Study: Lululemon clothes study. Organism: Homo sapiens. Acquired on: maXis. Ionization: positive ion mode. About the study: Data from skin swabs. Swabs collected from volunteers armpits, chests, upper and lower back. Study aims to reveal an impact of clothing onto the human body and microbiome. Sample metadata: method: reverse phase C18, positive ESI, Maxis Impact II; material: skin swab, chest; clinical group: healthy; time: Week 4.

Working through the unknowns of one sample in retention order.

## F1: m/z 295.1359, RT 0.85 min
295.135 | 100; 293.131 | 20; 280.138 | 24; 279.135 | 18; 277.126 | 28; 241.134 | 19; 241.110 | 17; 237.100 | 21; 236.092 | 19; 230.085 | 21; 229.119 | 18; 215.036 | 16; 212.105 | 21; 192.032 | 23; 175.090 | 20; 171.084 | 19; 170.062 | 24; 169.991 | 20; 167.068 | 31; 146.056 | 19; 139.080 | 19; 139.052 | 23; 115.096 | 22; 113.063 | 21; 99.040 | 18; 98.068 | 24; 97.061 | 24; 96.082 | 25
Neutral losses: H2O to 277.126. Low-mass fragments fit 115.096 C4H11N4+, 96.082 C6H10N+.

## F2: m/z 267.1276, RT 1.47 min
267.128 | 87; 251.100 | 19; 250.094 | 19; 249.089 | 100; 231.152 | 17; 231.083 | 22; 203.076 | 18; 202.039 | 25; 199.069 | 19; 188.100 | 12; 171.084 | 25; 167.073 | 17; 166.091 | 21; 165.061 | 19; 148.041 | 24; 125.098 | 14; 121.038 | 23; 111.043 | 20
Neutral losses: HCl to 231.152. Low-mass fragments fit 125.098 C8H13O+.

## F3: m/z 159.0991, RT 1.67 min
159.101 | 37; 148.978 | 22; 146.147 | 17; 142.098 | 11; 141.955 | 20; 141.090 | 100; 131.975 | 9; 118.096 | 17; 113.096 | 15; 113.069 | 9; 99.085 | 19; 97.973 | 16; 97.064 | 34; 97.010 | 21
Neutral losses: H2O to 141.090. Low-mass fragments fit 118.096 C4H12N3O+.

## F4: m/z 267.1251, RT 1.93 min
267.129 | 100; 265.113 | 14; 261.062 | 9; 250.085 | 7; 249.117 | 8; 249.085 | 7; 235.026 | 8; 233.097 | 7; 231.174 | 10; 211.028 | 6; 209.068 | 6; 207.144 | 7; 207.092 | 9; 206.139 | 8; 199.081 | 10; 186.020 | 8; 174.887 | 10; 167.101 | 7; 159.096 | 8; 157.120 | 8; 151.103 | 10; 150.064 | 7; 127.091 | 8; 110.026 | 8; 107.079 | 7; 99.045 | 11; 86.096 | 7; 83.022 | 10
Neutral losses: H2O to 249.117. Low-mass fragments fit 86.096 C5H12N+. Often a marker: 86.096 (leucine or isoleucine immonium); isomers are possible.

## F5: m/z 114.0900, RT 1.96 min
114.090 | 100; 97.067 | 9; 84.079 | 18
Ion formula C6H12NO+; adduct and structure open. A better scan would help confirm this.
Possible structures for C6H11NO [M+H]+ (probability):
- Caprolactam, OC1=NCCCCC1, p=38%
- 4-aminocyclohexan-1-one, NC1CCC(=O)CC1, p=5%
- cyclopentanecarboxamide, NC(=O)C1CCCC1, p=5%
- something else, p=52%
Peak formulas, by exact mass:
- 84.079 C5H10N+ (loss of CH2O)
- 97.067 C6H9O+ (loss of NH3)
- 114.090 precursor

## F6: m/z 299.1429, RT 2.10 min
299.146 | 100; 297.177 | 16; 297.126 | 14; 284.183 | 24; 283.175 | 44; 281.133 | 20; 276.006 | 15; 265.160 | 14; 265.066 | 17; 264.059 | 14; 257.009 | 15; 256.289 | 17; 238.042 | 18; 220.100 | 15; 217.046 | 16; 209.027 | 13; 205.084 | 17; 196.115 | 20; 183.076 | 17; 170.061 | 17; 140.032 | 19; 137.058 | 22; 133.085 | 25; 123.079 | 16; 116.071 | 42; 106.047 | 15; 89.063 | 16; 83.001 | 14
Neutral losses: H2O to 281.133. Low-mass fragments fit 116.071 C5H10NO2+.

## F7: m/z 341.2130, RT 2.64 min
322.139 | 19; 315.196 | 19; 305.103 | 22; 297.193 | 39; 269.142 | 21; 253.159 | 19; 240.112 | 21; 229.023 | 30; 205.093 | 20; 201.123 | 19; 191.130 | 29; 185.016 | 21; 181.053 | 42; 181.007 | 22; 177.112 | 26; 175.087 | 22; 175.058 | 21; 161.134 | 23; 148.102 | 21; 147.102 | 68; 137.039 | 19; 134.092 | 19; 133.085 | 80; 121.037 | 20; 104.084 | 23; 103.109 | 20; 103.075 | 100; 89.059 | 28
Low-mass fragments fit 104.084 C3H10N3O+, 89.059 C4H9O2+. Often a marker: 89.059 (polyethylene glycol unit); isomers are possible.

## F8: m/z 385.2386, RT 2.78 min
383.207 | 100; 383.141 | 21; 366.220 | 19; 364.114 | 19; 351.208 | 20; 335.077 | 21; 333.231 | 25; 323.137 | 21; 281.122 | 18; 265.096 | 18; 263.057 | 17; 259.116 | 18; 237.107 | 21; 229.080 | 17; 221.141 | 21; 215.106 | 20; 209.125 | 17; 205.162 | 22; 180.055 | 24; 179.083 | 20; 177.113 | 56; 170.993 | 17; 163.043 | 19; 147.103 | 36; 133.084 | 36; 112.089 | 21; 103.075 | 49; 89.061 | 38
Tentative composition C17H37O9+. A better scan would help confirm this. Much of the strong signal is not assigned to this ion.

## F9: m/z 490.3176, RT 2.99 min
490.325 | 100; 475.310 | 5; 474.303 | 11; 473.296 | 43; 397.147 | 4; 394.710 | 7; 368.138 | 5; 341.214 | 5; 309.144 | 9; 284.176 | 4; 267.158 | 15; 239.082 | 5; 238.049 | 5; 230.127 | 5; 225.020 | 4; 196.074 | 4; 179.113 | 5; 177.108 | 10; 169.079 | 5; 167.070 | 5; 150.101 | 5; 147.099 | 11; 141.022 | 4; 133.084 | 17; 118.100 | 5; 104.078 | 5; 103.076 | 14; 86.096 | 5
[M+NH4]+ of C21H44O11; best candidate, uncertain: COCCOCCOCCOCCOCCOCCOCCOCCOCCOCCO. A better scan would help confirm this.
Possible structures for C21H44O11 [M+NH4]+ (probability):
- COCCOCCOCCOCCOCCOCCOCCOCCOCCOCCO, p=58%
- something else, p=42%
Peak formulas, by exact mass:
- 103.076 C5H11O2+
- 133.084 C6H13O3+
- 167.070 C9H11O3+
- 196.074 C13H10NO+
- 267.158 C15H23O4+
- 341.214 C15H33O8+ (loss of C6H15NO3)
- 473.296 C21H45O11+ (loss of NH3)
- 490.325 precursor

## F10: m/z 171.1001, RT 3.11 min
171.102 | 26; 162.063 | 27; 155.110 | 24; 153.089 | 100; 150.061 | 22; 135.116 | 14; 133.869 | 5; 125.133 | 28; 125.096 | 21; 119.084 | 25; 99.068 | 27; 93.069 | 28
Tentative composition C9H15O3+. A better scan would help confirm this.

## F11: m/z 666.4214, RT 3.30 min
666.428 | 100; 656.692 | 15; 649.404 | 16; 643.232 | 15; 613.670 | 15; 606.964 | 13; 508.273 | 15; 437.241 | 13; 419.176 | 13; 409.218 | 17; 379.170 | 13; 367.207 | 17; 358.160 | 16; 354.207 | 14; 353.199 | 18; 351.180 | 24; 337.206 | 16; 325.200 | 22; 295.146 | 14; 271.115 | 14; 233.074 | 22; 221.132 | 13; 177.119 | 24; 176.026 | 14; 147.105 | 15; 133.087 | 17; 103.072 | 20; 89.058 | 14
Tentative composition C29H64NO15+. A better scan would help confirm this.

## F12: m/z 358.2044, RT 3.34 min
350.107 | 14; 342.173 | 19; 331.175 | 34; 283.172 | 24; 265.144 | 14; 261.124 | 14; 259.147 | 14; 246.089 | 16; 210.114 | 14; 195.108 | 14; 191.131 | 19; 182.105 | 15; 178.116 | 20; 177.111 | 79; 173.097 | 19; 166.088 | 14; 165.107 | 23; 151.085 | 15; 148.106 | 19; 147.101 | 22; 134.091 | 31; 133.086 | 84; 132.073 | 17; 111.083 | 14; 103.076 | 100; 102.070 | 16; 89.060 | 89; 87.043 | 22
Neutral losses: C2H5NO2 to 283.172. Low-mass fragments fit 148.106 C5H14N3O2+, 89.060 C4H9O2+, 87.043 C4H7O2+. Often a marker: 89.060 (polyethylene glycol unit); isomers are possible.

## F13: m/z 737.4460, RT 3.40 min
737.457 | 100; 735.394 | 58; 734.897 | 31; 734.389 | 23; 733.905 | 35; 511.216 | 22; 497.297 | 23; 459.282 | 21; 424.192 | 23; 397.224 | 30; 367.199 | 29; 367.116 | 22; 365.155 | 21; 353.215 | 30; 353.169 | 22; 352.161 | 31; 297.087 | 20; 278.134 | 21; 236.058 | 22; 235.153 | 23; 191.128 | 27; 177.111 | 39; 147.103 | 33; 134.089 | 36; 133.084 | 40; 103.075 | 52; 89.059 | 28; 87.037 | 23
Tentative composition C33H69O17+. A better scan would help confirm this.

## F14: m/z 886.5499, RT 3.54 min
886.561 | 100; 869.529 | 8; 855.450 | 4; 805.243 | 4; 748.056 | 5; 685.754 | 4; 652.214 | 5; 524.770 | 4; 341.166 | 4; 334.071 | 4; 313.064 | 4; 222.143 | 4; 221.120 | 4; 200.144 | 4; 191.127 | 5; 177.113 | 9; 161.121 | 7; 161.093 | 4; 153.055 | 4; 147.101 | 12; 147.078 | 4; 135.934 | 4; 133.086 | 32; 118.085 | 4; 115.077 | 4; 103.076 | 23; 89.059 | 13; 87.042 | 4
Neutral losses: NH3 to 869.529. Low-mass fragments fit 118.085 C5H12NO2+, 89.059 C4H9O2+, 87.042 C4H7O2+. Often a marker: 89.059 (polyethylene glycol unit); isomers are possible.

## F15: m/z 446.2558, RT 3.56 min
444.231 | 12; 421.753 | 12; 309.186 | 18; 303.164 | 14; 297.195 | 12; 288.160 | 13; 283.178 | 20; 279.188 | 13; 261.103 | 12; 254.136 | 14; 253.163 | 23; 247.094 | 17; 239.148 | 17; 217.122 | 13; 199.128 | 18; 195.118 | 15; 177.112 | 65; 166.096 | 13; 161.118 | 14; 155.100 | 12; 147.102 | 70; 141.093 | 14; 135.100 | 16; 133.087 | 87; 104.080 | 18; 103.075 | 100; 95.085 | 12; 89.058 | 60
Low-mass fragments fit 135.100 C6H15O3+, 89.058 C4H9O2+. Often a marker: 89.058 (polyethylene glycol unit); isomers are possible.

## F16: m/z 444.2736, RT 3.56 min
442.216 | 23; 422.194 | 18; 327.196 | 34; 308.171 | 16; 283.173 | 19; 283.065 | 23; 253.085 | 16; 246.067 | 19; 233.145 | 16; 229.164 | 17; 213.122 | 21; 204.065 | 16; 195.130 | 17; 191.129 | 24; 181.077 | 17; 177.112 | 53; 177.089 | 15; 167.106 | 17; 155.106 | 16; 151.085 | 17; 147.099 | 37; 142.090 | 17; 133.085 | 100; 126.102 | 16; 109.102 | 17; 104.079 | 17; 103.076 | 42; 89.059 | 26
Low-mass fragments fit 109.102 C8H13+, 89.059 C4H9O2+. Often a marker: 89.059 (polyethylene glycol unit); isomers are possible.

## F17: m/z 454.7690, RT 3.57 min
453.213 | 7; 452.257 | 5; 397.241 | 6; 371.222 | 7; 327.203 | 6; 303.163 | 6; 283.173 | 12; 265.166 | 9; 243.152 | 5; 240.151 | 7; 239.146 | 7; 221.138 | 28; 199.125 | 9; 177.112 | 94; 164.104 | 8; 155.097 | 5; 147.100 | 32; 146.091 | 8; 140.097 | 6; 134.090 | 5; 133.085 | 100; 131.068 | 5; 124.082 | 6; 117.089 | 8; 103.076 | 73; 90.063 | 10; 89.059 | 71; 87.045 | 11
Low-mass fragments fit 89.059 C4H9O2+, 87.045 C4H7O2+. Often a marker: 89.059 (polyethylene glycol unit); isomers are possible.

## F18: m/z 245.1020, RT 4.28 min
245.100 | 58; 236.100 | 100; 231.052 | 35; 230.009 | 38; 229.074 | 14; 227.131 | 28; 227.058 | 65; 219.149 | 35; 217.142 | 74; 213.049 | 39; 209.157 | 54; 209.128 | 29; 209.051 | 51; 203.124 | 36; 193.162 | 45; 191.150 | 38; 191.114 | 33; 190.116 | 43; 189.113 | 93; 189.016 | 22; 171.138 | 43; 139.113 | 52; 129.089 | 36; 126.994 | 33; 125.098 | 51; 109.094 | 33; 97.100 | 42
Low-mass fragments fit 125.098 C8H13O+, 97.100 C7H13+.

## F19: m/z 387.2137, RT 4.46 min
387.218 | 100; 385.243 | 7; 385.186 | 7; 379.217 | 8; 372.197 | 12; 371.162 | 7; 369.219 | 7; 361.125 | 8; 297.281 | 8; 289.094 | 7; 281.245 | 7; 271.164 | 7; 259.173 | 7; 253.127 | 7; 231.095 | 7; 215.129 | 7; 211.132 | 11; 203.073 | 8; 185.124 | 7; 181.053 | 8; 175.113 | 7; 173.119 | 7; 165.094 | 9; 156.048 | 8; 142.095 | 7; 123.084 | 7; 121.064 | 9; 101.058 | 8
Tentative composition C21H32NaO5+. This ion alone may not settle the call.
